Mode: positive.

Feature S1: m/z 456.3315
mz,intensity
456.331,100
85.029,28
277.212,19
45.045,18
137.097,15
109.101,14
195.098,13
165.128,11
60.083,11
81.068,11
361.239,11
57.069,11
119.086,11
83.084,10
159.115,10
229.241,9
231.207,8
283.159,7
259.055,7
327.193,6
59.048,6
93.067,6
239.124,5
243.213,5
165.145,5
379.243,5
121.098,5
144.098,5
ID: Ion formula probably C25H46NO6+. Retention time: 472 s.

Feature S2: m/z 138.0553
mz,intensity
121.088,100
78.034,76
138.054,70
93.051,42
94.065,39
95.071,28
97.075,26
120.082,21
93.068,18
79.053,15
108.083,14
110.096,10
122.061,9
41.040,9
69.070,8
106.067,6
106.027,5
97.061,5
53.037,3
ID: Ion formula probably C7H8NO2+. Retention time: 484 s.

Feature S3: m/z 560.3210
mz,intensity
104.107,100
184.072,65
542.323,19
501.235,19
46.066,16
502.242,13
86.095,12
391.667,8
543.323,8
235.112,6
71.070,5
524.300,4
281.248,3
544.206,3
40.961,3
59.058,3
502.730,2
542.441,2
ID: Formula candidates: C31H46NO8+ (score 0.55, explains 58%). If C31H46NO8+: assigned ions: 502.242 C27H36NO8+, 235.112 C17H15O+. Retention time: 474 s.

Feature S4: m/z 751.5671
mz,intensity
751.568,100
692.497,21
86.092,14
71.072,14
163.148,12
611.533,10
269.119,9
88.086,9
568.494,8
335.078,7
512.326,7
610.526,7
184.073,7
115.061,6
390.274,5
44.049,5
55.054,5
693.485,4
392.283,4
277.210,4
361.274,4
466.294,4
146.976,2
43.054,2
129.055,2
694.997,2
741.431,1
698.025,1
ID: By mass alone: 163.148 C12H19+, 129.055 C6H9O3+, 55.054 C4H7+, 44.049 C2H6N+, 43.054 C3H7+. Retention time: 476 s.

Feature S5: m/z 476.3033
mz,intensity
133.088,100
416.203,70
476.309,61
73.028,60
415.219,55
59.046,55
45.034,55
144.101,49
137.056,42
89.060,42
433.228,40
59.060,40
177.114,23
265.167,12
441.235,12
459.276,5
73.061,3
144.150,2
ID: By mass alone: 89.060 C4H9O2+, 73.028 C3H5O2+, 59.060 C2H7N2+, 45.034 C2H5O+. Often a marker: 89.060 (polyethylene glycol unit); isomers are possible. Retention time: 486 s.

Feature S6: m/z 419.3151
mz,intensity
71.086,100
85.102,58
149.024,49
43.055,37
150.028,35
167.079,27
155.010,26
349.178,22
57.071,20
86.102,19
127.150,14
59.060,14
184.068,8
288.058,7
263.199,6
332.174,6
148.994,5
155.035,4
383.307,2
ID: Ion C26H43O4+, likely [M+H]+ of C26H42O4; structure open. Retention time: 478 s.

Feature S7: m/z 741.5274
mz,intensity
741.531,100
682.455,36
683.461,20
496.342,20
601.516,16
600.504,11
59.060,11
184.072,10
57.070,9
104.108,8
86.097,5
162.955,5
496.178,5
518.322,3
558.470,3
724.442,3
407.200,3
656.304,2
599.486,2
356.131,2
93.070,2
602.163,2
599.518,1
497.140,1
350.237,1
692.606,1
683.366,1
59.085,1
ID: Mass differences fit C3H9N to 682.455. By mass alone: 93.070 C7H9+, 86.097 C5H12N+, 59.060 C2H7N2+, 57.070 C4H9+. Retention time: 487 s.

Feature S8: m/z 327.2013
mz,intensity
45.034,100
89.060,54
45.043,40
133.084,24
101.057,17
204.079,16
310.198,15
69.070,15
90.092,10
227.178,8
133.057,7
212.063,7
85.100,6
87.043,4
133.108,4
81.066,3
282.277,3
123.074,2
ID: [M+H]+ of C14H30O8, probably heptaethylene glycol, OCCOCCOCCOCCOCCOCCOCCO. Likely class: Organooxygen compounds. Retention time: 480 s.
Annotated peaks: m/z 45.034 C2H5O+ | m/z 69.070 C5H9+ | m/z 89.060 C4H9O2+ (*CCOCCO)
Structure candidates for C14H30O8 [M+H]+, most likely first: heptaethylene glycol, OCCOCCOCCOCCOCCOCCOCCO 0.90 | not listed 0.10

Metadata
Sample origin: Homo sapiens
MS platform: 6545 Q-TOF LC/MS
Study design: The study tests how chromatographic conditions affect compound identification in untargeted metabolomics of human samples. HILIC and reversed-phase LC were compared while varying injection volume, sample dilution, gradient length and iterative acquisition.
Sample metadata: dose: 10 uL injection
Dataset: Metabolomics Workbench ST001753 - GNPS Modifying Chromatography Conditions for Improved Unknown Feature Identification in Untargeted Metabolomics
Keywords: GNPS
MassIVE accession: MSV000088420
